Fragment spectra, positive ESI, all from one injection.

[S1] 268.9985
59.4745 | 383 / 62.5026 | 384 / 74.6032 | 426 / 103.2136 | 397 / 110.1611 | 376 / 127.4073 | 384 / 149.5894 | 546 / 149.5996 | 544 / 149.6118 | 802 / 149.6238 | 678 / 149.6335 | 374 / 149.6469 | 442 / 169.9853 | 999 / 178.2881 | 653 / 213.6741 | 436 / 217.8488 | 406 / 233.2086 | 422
Reads as salt cluster ion (C6H9O6Na4+). This scan alone may not settle the call. tR 506 s. Energy setting: 35.

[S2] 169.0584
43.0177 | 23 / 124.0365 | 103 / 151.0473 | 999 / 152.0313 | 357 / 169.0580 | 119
Likely Glutamine, NC(=O)CCC(N)C(=O)O (C5H10N2O3, [M+Na]+). Likely class: Carboxylic acids and derivatives. tR 507 s. Energy setting: 35.
Ranked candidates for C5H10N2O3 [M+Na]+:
- Glutamine, NC(=O)CCC(N)C(=O)O, p=81%
- not listed, p=19%
Assigned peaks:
- 124.0365 C4H7NNaO2+ (CH3NO lost)
- 151.0473 C5H8N2NaO2+ (H2O lost)
- 152.0313 C5H7NNaO3+ (NH3 lost)
- 169.0580 C5H10N2NaO3+ precursor

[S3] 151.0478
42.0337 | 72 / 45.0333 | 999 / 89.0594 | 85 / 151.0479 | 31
Best ion formula, uncertain: C5H8N2NaO2+. This ion alone may not settle the call. tR 508 s. Energy setting: 35.
Assigned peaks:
- 42.0337 C2H4N+
- 45.0333 C2H5O+
- 151.0479 C5H8N2NaO2+ precursor

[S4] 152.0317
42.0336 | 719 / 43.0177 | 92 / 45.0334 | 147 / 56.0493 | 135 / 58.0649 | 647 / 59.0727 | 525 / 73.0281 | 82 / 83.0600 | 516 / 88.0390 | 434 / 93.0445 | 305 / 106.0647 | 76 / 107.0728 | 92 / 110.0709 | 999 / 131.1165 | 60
Ion formula C5H7NNaO3+; adduct and structure open. This ion alone may not settle the call. Much of the strong signal is not assigned to this ion. tR 508 s. Energy setting: 35.

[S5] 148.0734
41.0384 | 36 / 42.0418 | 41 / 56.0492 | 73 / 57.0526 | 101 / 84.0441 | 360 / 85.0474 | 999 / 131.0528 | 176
Low-mass fragments fit 84.0441 C4H6NO+, 56.0492 C3H6N+. Often a marker: 84.0441 (glutamate or glutamine fragment); isomers are possible. The spectrum may be mixed. tR 509 s. Energy setting: 35.

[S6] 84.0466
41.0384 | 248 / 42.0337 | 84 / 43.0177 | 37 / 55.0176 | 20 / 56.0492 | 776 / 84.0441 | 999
Unknown. tR 510 s. Energy setting: 35.

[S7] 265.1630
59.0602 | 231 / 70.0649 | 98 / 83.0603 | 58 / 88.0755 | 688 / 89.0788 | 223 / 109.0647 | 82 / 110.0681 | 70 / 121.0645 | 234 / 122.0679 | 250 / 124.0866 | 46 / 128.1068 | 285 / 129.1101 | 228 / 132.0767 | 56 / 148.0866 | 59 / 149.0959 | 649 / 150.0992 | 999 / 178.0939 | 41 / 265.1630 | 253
Ion formula C15H22NO3+; adduct and structure open. The selected precursor is its M+1 isotope peak. tR 511 s. Energy setting: 35.

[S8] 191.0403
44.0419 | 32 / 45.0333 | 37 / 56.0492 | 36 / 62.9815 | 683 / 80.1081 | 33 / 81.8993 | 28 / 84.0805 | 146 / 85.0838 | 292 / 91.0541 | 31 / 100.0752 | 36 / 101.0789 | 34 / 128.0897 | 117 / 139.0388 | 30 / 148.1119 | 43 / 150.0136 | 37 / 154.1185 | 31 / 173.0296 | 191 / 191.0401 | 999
Neutral losses: H2O to 173.0296. tR 511 s. Energy setting: 35.

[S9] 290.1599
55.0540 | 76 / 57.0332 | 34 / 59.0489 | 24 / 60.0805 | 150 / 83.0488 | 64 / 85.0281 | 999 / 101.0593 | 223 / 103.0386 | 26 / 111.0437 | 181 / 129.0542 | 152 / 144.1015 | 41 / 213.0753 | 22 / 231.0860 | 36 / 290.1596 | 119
Tentatively the lipid CAR 6:1;O2 (C13H23NO6, [M+H]+). tR 513 s. Energy setting: 35.
Assigned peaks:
- 55.0540 C4H7+
- 60.0805 C3H10N+
- 83.0488 C5H7O+
- 85.0281 C4H5O2+
- 101.0593 C5H9O2+
- 111.0437 C6H7O2+
- 129.0542 C6H9O3+
- 144.1015 C7H14NO2+
- 290.1596 C13H24NO6+ precursor

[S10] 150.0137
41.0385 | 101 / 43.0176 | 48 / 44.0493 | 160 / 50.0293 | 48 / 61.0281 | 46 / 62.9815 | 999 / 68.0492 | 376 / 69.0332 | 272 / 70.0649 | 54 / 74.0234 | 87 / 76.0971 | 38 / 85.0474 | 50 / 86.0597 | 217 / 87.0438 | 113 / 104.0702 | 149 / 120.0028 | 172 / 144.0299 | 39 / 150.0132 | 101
Neutral losses: CH2O to 120.0028. tR 514 s. Energy setting: 35.

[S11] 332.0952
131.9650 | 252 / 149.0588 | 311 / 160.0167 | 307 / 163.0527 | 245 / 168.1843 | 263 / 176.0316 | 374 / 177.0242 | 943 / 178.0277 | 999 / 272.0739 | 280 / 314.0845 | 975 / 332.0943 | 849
Best ion formula, uncertain: C11H19NNaO9+. This spectrum alone may not be enough to confirm it. tR 518 s. Energy setting: 35.
Ranked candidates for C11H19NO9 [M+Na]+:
- N-acetylneuraminate, CC(=O)NC1C(O)CC(O)(C(=O)O)OC1C(O)C(O)CO, p=7%
- Aceneuramic acid, CC(=O)NC(C(O)CC(=O)C(=O)O)C(O)C(O)C(O)CO, p=5%
- CC(=O)NC1C(O)CC(O)(C(=O)O)OC(C(O)CO)C1O, p=5%
- not listed, p=83%
Assigned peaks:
- 149.0588 C9H9O2+
- 272.0739 C9H15NNaO7+ (C2H4O2 lost)
- 314.0845 C11H17NNaO8+ (H2O lost)
- 332.0943 C11H19NNaO9+ precursor

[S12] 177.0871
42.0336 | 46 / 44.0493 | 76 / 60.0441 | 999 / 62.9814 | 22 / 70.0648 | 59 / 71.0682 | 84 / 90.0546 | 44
Tentatively H-ser-ala-oh, CC(NC(=O)C(N)CO)C(=O)O or a related isomer (C6H12N2O4, [M+H]+). Likely class: Carboxylic acids and derivatives. The spectrum may be mixed. tR 518 s. Energy setting: 35.
Ranked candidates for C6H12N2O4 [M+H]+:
- H-ser-ala-oh, CC(NC(=O)C(N)CO)C(=O)O, p=65%
- not listed, p=35%
Assigned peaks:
- 42.0336 C2H4N+
- 44.0493 C2H6N+
- 60.0441 C2H6NO+
- 70.0648 C4H8N+
- 90.0546 C3H8NO2+ (C3H5NO2 lost)

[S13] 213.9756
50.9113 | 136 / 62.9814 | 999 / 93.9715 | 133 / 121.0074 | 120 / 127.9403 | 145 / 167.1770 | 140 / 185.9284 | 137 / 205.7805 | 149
Reads as inorganic or metal-containing ion. tR 519 s. Energy setting: 35.

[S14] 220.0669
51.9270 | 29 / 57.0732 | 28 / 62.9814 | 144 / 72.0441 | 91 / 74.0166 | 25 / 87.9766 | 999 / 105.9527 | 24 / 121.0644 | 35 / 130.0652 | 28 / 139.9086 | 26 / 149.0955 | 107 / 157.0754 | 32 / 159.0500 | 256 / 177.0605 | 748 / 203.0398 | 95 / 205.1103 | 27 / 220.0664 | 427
Neutral losses: HNCO to 177.0605. tR 519 s. Energy setting: 35.

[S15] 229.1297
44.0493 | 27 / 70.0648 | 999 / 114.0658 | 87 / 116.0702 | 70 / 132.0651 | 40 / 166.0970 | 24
Likely CC1NC(=NCCCC(N)C(=O)O)N=C1O (C9H16N4O3, [M+H]+). Likely class: Carboxylic acids and derivatives. tR 521 s. Energy setting: 35.
Ranked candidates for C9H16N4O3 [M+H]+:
- CC1NC(=NCCCC(N)C(=O)O)N=C1O, p=87%
- not listed, p=13%
Assigned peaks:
- 70.0648 C4H8N+
- 114.0658 C4H8N3O+
- 116.0702 C5H10NO2+
- 132.0651 C5H10NO3+ (C4H7N3 lost)

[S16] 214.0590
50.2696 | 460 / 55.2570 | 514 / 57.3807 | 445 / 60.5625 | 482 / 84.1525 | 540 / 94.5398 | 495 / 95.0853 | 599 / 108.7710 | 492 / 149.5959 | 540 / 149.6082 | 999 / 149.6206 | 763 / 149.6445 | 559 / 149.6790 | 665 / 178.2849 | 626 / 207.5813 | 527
Ion formula C6H13KN3O3+; adduct and structure open. This ion alone may not settle the call. Much of the strong signal is not assigned to this ion. tR 521 s. Energy setting: 35.

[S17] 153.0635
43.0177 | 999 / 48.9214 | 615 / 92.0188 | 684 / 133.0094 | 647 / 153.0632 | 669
Ion formula C5H10N2NaO2+; adduct and structure open. Possibly formed in the source. tR 521 s. Energy setting: 35.

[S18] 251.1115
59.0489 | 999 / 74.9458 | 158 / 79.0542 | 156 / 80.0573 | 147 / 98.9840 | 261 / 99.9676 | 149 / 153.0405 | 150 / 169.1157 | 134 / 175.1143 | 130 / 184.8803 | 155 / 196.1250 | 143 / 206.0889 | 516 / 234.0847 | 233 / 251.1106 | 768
Likely CC1NC(=NCCCC(N)C(=O)O)N=C1O (C9H16N4O3, [M+Na]+). Likely class: Carboxylic acids and derivatives. This ion alone may not settle the call. tR 521 s. Energy setting: 35.
Assigned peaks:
- 59.0489 C3H7O+
- 79.0542 C6H7+
- 153.0405 C5H5N4O2+ (C4H11NaO lost)
- 206.0889 C8H13N3NaO2+ (CH3NO lost)
- 234.0847 C9H13N3NaO3+ (NH3 lost)
- 251.1106 C9H16N4NaO3+ precursor

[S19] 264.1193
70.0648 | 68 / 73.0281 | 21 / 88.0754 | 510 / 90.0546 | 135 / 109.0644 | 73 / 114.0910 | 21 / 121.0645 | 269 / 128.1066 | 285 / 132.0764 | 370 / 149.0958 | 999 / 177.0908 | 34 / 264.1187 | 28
Best ion formula, uncertain: C9H18N3O6+. This ion alone may not settle the call. The spectrum may be mixed. tR 522 s. Energy setting: 35.
Assigned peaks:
- 70.0648 C4H8N+
- 88.0754 C4H10NO+
- 90.0546 C3H8NO2+
- 109.0644 C7H9O+
- 121.0645 C8H9O+
- 128.1066 C7H14NO+
- 132.0764 C4H10N3O2+
- 264.1187 C9H18N3O6+ precursor

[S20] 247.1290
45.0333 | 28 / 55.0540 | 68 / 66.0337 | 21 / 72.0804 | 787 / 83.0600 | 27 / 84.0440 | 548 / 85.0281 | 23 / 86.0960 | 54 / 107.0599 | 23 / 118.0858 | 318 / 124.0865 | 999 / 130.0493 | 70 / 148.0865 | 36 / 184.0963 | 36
Ion C10H19N2O5+, likely [M+H]+ of C10H18N2O5; structure open. Likely class: Carboxylic acids and derivatives. tR 523 s. Energy setting: 35.
Ranked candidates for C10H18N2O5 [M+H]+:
- gamma-glutamylvaline, CC(C)C(NC(=O)CCC(N)C(=O)O)C(=O)O, p=46%
- 2-amino-5-[[(1S)-1-carboxybutyl]amino]-5-oxopentanoic acid, CCCC(NC(=O)CCC(N)C(=O)O)C(=O)O, p=8%
- H-glu-val-oh, CC(C)C(NC(=O)C(N)CCC(=O)O)C(=O)O, p=4%
- not listed, p=42%
Assigned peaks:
- 55.0540 C4H7+
- 72.0804 C4H10N+
- 84.0440 C4H6NO+
- 86.0960 C5H12N+
- 118.0858 C5H12NO2+
- 130.0493 C5H8NO3+

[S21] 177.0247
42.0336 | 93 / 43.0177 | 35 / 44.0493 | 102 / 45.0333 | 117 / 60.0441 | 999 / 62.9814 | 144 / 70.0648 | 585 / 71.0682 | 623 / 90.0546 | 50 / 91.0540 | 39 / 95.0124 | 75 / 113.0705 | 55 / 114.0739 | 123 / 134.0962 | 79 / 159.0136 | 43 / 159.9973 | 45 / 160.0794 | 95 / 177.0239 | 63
Low-mass fragments fit 95.0124 C5H3O2+. tR 524 s. Energy setting: 35.

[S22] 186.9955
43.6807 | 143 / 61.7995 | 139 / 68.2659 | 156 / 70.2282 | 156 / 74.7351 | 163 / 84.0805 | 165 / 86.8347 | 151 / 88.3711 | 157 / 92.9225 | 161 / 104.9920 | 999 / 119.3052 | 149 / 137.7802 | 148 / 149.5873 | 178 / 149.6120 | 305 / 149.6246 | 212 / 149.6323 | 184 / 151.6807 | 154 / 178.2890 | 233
Reads as salt cluster ion (C4H6O4Na3+). This scan alone may not settle the call. tR 525 s. Energy setting: 35.

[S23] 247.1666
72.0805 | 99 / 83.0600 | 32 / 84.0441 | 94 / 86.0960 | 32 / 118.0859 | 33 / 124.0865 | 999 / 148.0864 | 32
Ion formula C12H19N6+; adduct and structure open. This scan alone may not settle the call. tR 526 s. Energy setting: 35.
Assigned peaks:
- 72.0805 C4H10N+
- 124.0865 C6H10N3+

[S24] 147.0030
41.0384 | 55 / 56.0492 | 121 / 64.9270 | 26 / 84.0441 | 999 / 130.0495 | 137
Unassigned. The spectrum may be mixed. tR 529 s. Energy setting: 35.

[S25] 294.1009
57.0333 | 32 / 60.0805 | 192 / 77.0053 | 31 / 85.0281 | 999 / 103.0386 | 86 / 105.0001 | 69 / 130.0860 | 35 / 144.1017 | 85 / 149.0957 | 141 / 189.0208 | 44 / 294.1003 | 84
Ion C11H20NO6S+, likely [M+H]+ of C11H19NO6S; structure open. Likely class: Fatty Acyls. tR 530 s. Energy setting: 35.
Ranked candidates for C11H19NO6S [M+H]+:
- C[N+](C)(C)CC(CC(=O)[O-])OC(=O)CSCC(=O)O (in silico), p=20%
- not listed, p=80%
Assigned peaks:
- 60.0805 C3H10N+
- 85.0281 C4H5O2+
- 103.0386 C4H7O3+
- 105.0001 C3H5O2S+
- 144.1017 C7H14NO2+
- 149.0957 C10H13O+
- 189.0208 C7H9O4S+
- 294.1003 C11H20NO6S+ precursor

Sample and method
Organism or sample type: Homo sapiens
MS platform: Thermo Orbitrap Fusion Lumos Tribrid
Study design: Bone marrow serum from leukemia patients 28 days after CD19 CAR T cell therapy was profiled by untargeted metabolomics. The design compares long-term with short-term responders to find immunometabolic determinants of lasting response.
Material: bone marrow serum
Treatment: CD19 CAR T cell therapy
Time: day 28 after CAR T infusion
Method: HILIC positive
Clinical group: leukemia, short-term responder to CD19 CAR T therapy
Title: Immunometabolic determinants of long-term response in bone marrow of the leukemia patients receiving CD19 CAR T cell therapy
